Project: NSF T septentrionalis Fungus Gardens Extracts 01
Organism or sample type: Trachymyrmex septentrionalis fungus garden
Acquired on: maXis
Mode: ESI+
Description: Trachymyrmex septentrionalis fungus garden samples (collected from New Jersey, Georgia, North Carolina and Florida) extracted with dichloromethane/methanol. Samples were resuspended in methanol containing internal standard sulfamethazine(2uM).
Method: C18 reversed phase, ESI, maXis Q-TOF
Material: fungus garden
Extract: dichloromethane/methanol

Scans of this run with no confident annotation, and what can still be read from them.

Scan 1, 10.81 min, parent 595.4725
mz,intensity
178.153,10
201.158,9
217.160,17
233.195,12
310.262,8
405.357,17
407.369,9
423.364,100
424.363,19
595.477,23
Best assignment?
Best ion formula, uncertain: C39H63O4+. A better scan would help confirm this.

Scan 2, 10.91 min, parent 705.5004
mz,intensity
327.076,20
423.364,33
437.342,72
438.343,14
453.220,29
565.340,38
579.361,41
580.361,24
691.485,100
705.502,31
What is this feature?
Best ion formula, uncertain: C45H70O4P+. A better scan would help confirm this.

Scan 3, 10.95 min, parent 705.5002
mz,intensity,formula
327.077,23,C18H16O4P+
423.363,36,C30H47O+
437.339,53,
439.199,30,
453.221,48,
565.347,29,
579.359,65,C36H52O4P+
691.486,100,C44H68O4P+ loss of CH2
692.487,24,
705.506,50,C45H70O4P+ (precursor)
What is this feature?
Best ion formula, uncertain: C45H70O4P+. A better scan would help confirm this. Confidence 0.78.
Possible structures for C45H69O4P [M+H]+ (probability): 15% tris(2-nonylphenyl) phosphate, CCCCCCCCCc1ccccc1OP(=O)(Oc1ccccc1CCCCCCCCC)Oc1ccccc1CCCCCCCCC | 4% tris(4-nonylphenyl) phosphate, CCCCCCCCCc1ccc(OP(=O)(Oc2ccc(CCCCCCCCC)cc2)Oc2ccc(CCCCCCCCC)cc2)cc1 | 81% not listed
